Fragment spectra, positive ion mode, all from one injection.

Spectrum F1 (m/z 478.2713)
56.050 14 C3H6N+
60.045 8 C2H6NO+
61.011 3
70.065 7 C4H8N+
72.081 7 C4H10N+
74.060 4
84.044 7 C4H6NO+
84.081 38 C5H10N+
86.097 32 C5H12N+
87.055 8 C3H7N2O+
101.071 4
101.108 5 C5H13N2+
102.055 8 C4H8NO2+
104.053 50 C4H10NS+
105.066 4
110.071 15 C5H8N3+
128.108 7 C7H14NO+
129.102 53 C6H13N2O+
130.086 28 C6H12NO2+
147.113 52 C6H15N2O2+
173.093 4
173.129 100 C8H17N2O2+
174.132 3
187.144 3
201.124 31 C9H17N2O3+
260.142 6 C11H22N3O2S+
278.153 44 C11H24N3O3S+
478.271 48 C20H40N5O6S+ (precursor)
-> Ion C20H40N5O6S+, likely [M+H]+ of C20H39N5O6S; structure open. tR 0.5 min.
Possible structures for C20H39N5O6S [M+H]+ (probability): CCC(C)C(NC(=O)C(N)CO)C(=O)NC(CCSC)C(=O)NC(CCCCN)C(=O)O (in silico): 0.06; CSCCC(NC(=O)C(CC(C)C)NC(=O)C(N)CO)C(=O)NC(CCCCN)C(=O)O (in silico): 0.04; not listed: 0.90

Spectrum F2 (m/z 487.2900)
70.066 100 C4H8N+
72.081 30 C4H10N+
84.045 21 C4H6NO+
84.081 38 C5H10N+
86.096 58 C5H12N+
101.071 8 C4H9N2O+
110.071 32 C5H8N3+
116.071 9 C5H10NO2+
129.102 40 C6H13N2O+
130.087 24 C6H12NO2+
144.836 5
147.113 27 C6H15N2O2+
155.081 30 C7H11N2O2+
156.077 6 C6H10N3O2+
157.097 6 C7H13N2O2+
157.134 7 C8H17N2O+
158.092 7 C6H12N3O2+
175.119 17 C6H15N4O2+
185.165 7 C10H21N2O+
213.125 5 C10H17N2O3+
215.139 37 C10H19N2O3+
224.103 16 C10H14N3O3+
226.120 5 C10H16N3O3+
234.938 5
242.114 18 C10H16N3O4+
244.166 19 C11H22N3O3+
396.985 5
487.287 26 C21H39N6O7+ (precursor)
-> Ion C21H39N6O7+, likely [M+H]+ of C21H38N6O7; structure open. tR 0.7 min.
Possible structures for C21H38N6O7 [M+H]+ (probability): CC(C)C(NC(=O)C(CO)NC(=O)C1CCCN1C(=O)CN)C(=O)NC(CCCCN)C(=O)O (in silico): 0.07; CC(C)C(NC(=O)C(CO)NC(=O)CNC(=O)C1CCCN1)C(=O)NC(CCCCN)C(=O)O (in silico): 0.03; not listed: 0.90

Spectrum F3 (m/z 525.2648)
60.045 6 C2H6NO+
70.065 51 C4H8N+
72.081 10 C4H10N+
74.060 8 C3H8NO+
84.045 14 C4H6NO+
84.081 11 C5H10N+
86.097 15 C5H12N+
102.055 9 C4H8NO2+
104.067 6
110.072 44 C5H8N3+
115.086 10 C5H11N2O+
120.081 31 C8H10N+
129.102 31 C6H13N2O+
130.086 8 C6H12NO2+
136.076 15 C8H10NO+
137.079 10 C4H10N4Na+
147.113 7 C6H15N2O2+
169.098 8 C8H13N2O2+
187.109 8 C11H16NaO+
238.116 8 C9H17N3NaO3+
257.031 7
284.123 11 C10H19N3NaO5+
291.106 7
319.824 7
351.201 28
397.206 16
525.266 100 C21H38N6NaO8+ (precursor)
-> Ion formula probably C21H38N6NaO8+. tR 0.6 min.

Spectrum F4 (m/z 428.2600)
70.066 80 C4H8N+
72.081 58 C4H10N+
84.045 6 C4H6NO+
84.081 33 C5H10N+
86.097 34 C5H12N+
101.071 5 C4H9N2O+
102.055 4 C4H8NO2+
104.053 6
110.071 29 C5H8N3+
112.087 16 C5H10N3+
115.087 7 C5H11N2O+
116.071 24 C5H10NO2+
120.082 4 C8H10N+
127.087 5 C6H11N2O+
129.102 28 C6H13N2O+
130.086 6 C6H12NO2+
136.076 7 C8H10NO+
146.064 5
147.113 12 C6H15N2O2+
158.092 5 C6H12N3O2+
172.108 5 C7H14N3O2+
187.107 4 C8H15N2O3+
197.104 6 C8H13N4O2+
244.167 13 C11H22N3O3+
255.146 4 C11H19N4O3+
313.198 19 C13H25N6O3+
331.209 19 C13H27N6O4+ loss of C5H7NO
428.262 100 C18H34N7O5+ (precursor)
-> Ion C18H34N7O5+, likely [M+H]+ of C18H33N7O5; structure open. tR 0.6 min.
Possible structures for C18H33N7O5 [M+H]+ (probability): CC(C)C(N)C(=O)NCC(=O)NC(CCCNC(=N)N)C(=O)N1CCCC1C(=O)O (in silico): 0.10; not listed: 0.90

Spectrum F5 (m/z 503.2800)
70.065 22 C4H8N+
72.081 25 C4H10N+
84.045 13 C4H6NO+
84.081 32 C5H10N+
86.097 100 C5H12N+
101.071 6 C4H9N2O+
102.055 14 C4H8NO2+
110.071 19 C5H8N3+
129.102 42 C6H13N2O+
130.050 24 C5H8NO3+
130.086 19 C6H12NO2+
147.077 47 C5H11N2O3+
147.113 29 C6H15N2O2+
148.061 10 C5H10NO4+
155.082 49 C7H11N2O2+
157.134 15 C8H17N2O+
173.092 10 C7H13N2O3+
175.119 11 C6H15N4O2+
181.097 12 C9H13N2O2+
185.165 6 C10H21N2O+
187.072 5 C7H11N2O4+
199.181 17 C11H23N2O+
226.119 58 C10H16N3O3+
244.130 17 C10H18N3O4+
258.145 13 C11H20N3O4+
260.160 18 C11H22N3O4+
276.155 11 C11H22N3O5+
329.220 5
-> Ion formula probably C21H39N6O8+. Another ion of the same compound would help confirm this. tR 0.6 min.

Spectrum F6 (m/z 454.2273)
60.045 11 C2H6NO+
70.066 58 C4H8N+
72.081 37 C4H10N+
74.060 9 C3H8NO+
84.045 25 C4H6NO+
84.081 29 C5H10N+
86.097 50 C5H12N+
102.055 15 C4H8NO2+
110.071 63 C5H8N3+
116.071 10 C5H10NO2+
120.081 31 C8H10N+
129.102 28 C6H13N2O+
130.087 9 C6H12NO2+
136.076 31 C8H10NO+
147.059 12
155.082 7 C7H11N2O2+
156.077 26 C6H10N3O2+
159.113 13 C7H15N2O2+
166.085 8
182.081 9 C9H12NO3+
195.087 7
207.115 7
225.097 7
229.155 8 C11H21N2O3+
307.175 14
353.181 14
392.227 13 C17H31N5NaO4+ loss of CH2O3
454.227 100 C18H33N5NaO7+ (precursor)
-> Ion formula probably C18H33N5NaO7+. tR 0.6 min.
Possible structures for C18H33N5O7 [M+Na]+ (probability): CC(C)CC(NC(=O)C(N)CCC(N)=O)C(=O)NC(C)C(=O)NC(C(=O)O)C(C)O (in silico): 0.09; CCC(C)C(NC(=O)C(N)CCC(N)=O)C(=O)NC(C)C(=O)NC(C(=O)O)C(C)O (in silico): 0.04; not listed: 0.87

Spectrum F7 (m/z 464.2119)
70.066 30 C4H8N+
72.081 20 C4H10N+
74.060 28 C3H8NO+
84.045 17 C4H6NO+
84.081 14 C5H10N+
86.097 68 C5H12N+
101.071 20 C4H9N2O+
102.055 12 C4H8NO2+
104.053 13
110.072 16 C5H8N3+
120.066 22 C4H10NO3+
127.087 9 C6H11N2O+
129.102 15 C6H13N2O+
130.050 6 C5H8NO3+
147.113 5 C6H15N2O2+
155.082 13 C7H11N2O2+
173.129 5 C8H17N2O2+
175.119 5 C6H15N4O2+
187.144 100 C9H19N2O2+
188.148 11
201.124 11 C9H17N2O3+
213.087 19 C9H13N2O4+
215.139 19 C10H19N2O3+
231.098 64 C9H15N2O5+
249.109 6 C9H17N2O6+
296.121 5
367.160 17
464.212 68 C19H31N5NaO7+ (precursor)
-> Ion C19H31N5NaO7+, likely [M+Na]+ of C19H31N5O7; structure open. A better scan would help confirm this. tR 0.6 min.

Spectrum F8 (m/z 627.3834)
70.066 71 C4H8N+
72.081 53 C4H10N+
84.081 39 C5H10N+
86.097 60 C5H12N+
87.056 10 C3H7N2O+
101.108 9 C5H13N2+
110.072 12 C5H8N3+
127.050 4 C5H7N2O2+
129.102 47 C6H13N2O+
130.087 16 C6H12NO2+
147.113 33 C6H15N2O2+
155.082 8 C7H11N2O2+
185.165 65 C10H21N2O+
213.160 33 C11H21N2O2+
226.155 30 C11H20N3O2+
227.140 3
244.166 100 C11H22N3O3+
245.169 4
265.156 4
270.182 7 C13H24N3O3+
296.163 5 C15H18N7+
341.182 5 C15H25N4O5+
358.213 4
384.227 5
398.204 9 C17H28N5O6+
415.231 7
528.320 3
627.384 40 C28H51N8O8+ (precursor)
-> Ion C28H51N8O8+, likely [M+H]+ of C28H50N8O8; structure open. tR 0.5 min.

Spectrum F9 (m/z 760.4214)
84.044 31 C4H6NO+
84.081 41 C5H10N+
86.097 22 C5H12N+
100.076 18 C5H10NO+
101.071 42 C4H9N2O+
102.055 28 C4H8NO2+
129.066 26 C5H9N2O2+
129.102 42 C6H13N2O+
130.086 22 C6H12NO2+
145.097 31 C6H13N2O2+
147.076 8 C5H11N2O3+
147.113 38 C6H15N2O2+
155.082 100 C7H11N2O2+
173.092 56 C7H13N2O3+
181.097 19 C9H13N2O2+
196.145 17 C10H18N3O+
201.087 55 C8H13N2O4+
214.155 16 C10H20N3O2+
226.119 68 C10H16N3O3+
240.098 24
258.108 18
260.198 10 C12H26N3O3+
311.135 7
329.145 7
355.161 7
371.229 8
373.173 7
760.422 17 C32H58N9O12+ (precursor)
-> Ion C32H58N9O12+, likely [M+H]+ of C32H57N9O12; structure open. tR 0.5 min.

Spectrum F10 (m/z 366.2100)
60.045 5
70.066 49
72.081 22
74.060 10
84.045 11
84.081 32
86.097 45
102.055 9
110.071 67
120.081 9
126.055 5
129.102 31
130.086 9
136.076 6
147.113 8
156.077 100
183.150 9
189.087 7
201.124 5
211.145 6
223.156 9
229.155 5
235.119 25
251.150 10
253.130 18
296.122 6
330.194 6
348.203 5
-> By mass alone: 147.113 C6H15N2O2+, 136.076 C8H10NO+, 130.086 C6H12NO2+, 126.055 C6H8NO2+, 120.081 C8H10N+, 102.055 C4H8NO2+, 86.097 C5H12N+, 84.081 C5H10N+, 84.045 C4H6NO+, 74.060 C3H8NO+, 72.081 C4H10N+, 70.066 C4H8N+, 60.045 C2H6NO+. Possible markers: 86.097 (leucine or isoleucine immonium), 84.081 (lysine or pipecolate immonium), 70.066 (proline immonium). tR 0.5 min.

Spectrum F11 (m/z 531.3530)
70.066 30 C4H8N+
72.081 36 C4H10N+
84.045 5 C4H6NO+
84.081 100 C5H10N+
86.097 60 C5H12N+
101.071 11 C4H9N2O+
101.108 13 C5H13N2+
102.055 9 C4H8NO2+
110.072 10 C5H8N3+
116.071 4 C5H10NO2+
129.103 97 C6H13N2O+
130.086 12 C6H12NO2+
143.118 14 C7H15N2O+
157.133 4 C8H17N2O+
158.093 6 C6H12N3O2+
171.113 11 C8H15N2O2+
173.128 5 C8H17N2O2+
175.120 15 C6H15N4O2+
183.150 12 C10H19N2O+
185.164 10 C10H21N2O+
187.144 10 C9H19N2O2+
191.103 21 C7H15N2O4+
197.166 15 C11H21N2O+
201.087 5 C8H13N2O4+
201.124 4 C9H17N2O3+
215.140 14 C10H19N2O3+
228.171 6 C11H22N3O2+
531.345 23 C24H47N6O7+ (precursor)
-> Ion C24H47N6O7+, likely [M+H]+ of C24H46N6O7; structure open. tR 0.6 min.

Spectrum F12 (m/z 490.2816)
56.050 14 C3H6N+
60.056 12
70.066 49 C4H8N+
72.081 23 C4H10N+
74.060 14 C3H8NO+
84.045 19 C4H6NO+
84.081 37 C5H10N+
86.097 100 C5H12N+
101.071 11 C4H9N2O+
102.055 9 C4H8NO2+
104.053 43 C4H10NS+
110.072 14 C5H8N3+
112.087 9 C5H10N3+
115.087 10 C5H11N2O+
116.071 18 C5H10NO2+
129.102 37 C6H13N2O+
130.087 13 C6H12NO2+
145.098 12 C6H13N2O2+
147.113 23 C6H15N2O2+
157.134 57 C8H17N2O+
158.092 26 C6H12N3O2+
173.093 11 C7H13N2O3+
174.070 26 C6H12N3OS+
175.119 60 C6H15N4O2+
185.129 24 C9H17N2O2+
231.099 9
289.134 17 C11H21N4O3S+
490.284 88 C20H40N7O5S+ (precursor)
-> Ion formula probably C20H40N7O5S+. tR 0.5 min.

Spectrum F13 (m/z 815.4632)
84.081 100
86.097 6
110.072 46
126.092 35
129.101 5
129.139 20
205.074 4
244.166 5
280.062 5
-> By mass alone: 129.139 C7H17N2+, 126.092 C7H12NO+, 86.097 C5H12N+, 84.081 C5H10N+. Possible markers: 84.081 (lysine or pipecolate immonium). tR 0.5 min.

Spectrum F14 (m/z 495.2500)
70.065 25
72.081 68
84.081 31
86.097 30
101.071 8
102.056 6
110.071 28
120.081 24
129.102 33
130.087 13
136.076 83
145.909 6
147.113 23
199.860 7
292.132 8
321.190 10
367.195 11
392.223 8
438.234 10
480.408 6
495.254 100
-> By mass alone: 147.113 C6H15N2O2+, 136.076 C8H10NO+, 130.087 C6H12NO2+, 120.081 C8H10N+, 102.056 C4H8NO2+, 101.071 C4H9N2O+, 86.097 C5H12N+, 84.081 C5H10N+, 72.081 C4H10N+, 70.065 C4H8N+. Possible markers: 136.076 (tyrosine immonium), 120.081 (phenylalanine immonium), 86.097 (leucine or isoleucine immonium). tR 0.7 min.

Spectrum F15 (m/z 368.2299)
56.050 4
70.065 15 C4H8N+
72.081 15 C4H10N+
74.060 8 C3H8NO+
84.045 9 C4H6NO+
84.081 12 C5H10N+
86.097 15 C5H12N+
101.071 4
102.055 4
104.053 3
110.071 100 C5H8N3+
120.081 12 C8H10N+
129.102 8 C6H13N2O+
130.086 5 C6H12NO2+
136.076 10 C8H10NO+
138.066 9 C6H8N3O+
145.097 10 C6H13N2O2+
156.077 12 C6H10N3O2+
164.118 18 C9H14N3+
175.119 5 C6H15N4O2+
178.134 4
182.082 5 C9H12NO3+
209.140 55 C10H17N4O+
223.156 10 C11H19N4O+
231.171 3
237.135 41 C11H17N4O2+
251.151 6 C12H19N4O2+
368.231 11 C17H30N5O4+ (precursor)
-> Ion C17H30N5O4+, likely [M+H]+ of C17H29N5O4; structure open. tR 0.6 min.
Possible structures for C17H29N5O4 [M+H]+ (probability): CCC(C)C(NC(=O)C(NC(=O)C(N)Cc1cnc[nH]1)C(C)C)C(=O)O: 0.17; CC(C)CC(NC(=O)C(NC(=O)C(N)Cc1cnc[nH]1)C(C)C)C(=O)O: 0.06; not listed: 0.77

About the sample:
Organism: Mus musculus
Acquired on: Q Exactive
Method: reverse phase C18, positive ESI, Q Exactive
Extract: methanol-water (1:1)
Dataset: ABX 3D Mouse Plates 1-16
Tags: 3DMouse
